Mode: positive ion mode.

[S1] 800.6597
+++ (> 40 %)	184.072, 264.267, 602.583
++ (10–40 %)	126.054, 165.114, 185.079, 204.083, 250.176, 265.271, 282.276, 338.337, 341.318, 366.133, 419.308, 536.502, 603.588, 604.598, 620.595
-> Precursor loses C6H12O6 to 620.595. Observed at 8.4 min.

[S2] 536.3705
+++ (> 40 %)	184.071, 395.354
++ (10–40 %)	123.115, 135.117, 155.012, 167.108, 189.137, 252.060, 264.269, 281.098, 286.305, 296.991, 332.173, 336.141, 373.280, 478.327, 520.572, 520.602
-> Ion formula probably C27H55NO7P+. This scan alone may not settle the call. Observed at 7.7 min.

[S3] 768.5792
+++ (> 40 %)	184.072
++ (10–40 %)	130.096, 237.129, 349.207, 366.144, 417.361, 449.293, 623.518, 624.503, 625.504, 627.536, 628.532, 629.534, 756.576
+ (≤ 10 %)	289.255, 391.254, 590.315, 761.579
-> No confident match or formula. Observed at 8.1 min.

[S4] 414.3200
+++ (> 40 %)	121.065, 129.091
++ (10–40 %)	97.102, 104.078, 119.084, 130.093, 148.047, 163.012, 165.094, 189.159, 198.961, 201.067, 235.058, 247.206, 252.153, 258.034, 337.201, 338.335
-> Ion formula probably C23H44NO5+. The call may need more than this one scan. Much of the strong signal is not assigned to this ion. Observed at 7.2 min.

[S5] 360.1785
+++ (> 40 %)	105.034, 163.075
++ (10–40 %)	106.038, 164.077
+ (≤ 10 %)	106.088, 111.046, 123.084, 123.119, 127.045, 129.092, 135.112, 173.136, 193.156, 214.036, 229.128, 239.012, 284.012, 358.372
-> Ion formula probably C20H26NO5+. This scan alone may not settle the call. Observed at 6.9 min.
Peak formulas, by exact mass: m/z 105.034 C7H5O+ | m/z 163.075 C10H11O2+

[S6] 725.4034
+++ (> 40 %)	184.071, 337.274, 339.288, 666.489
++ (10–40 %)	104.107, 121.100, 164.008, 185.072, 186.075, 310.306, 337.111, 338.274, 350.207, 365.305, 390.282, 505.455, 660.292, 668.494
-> By mass alone: 121.100 C9H13+, 104.107 C5H14NO+. Observed at 8.3 min.

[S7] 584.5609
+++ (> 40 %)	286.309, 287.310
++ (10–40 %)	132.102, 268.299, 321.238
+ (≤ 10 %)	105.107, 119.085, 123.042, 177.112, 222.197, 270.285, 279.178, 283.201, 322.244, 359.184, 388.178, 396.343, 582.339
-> By mass alone: 132.102 C6H14NO2+, 119.085 C9H11+. Observed at 7.5 min.

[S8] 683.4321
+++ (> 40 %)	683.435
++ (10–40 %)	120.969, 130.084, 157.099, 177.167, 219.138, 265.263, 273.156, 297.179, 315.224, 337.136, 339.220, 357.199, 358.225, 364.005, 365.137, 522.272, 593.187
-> Ion formula probably C35H64NaO11+. This ion alone may not settle the call. Observed at 7.0 min.

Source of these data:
Sample origin: Homo sapiens
Mass spectrometer: maXis
This injection: treatment: culture in medium at set pH; dose: pH 8; clinical group: cystic fibrosis; material: cystic fibrosis sputum
Data set: WinCF pH Experiment Dec 2015
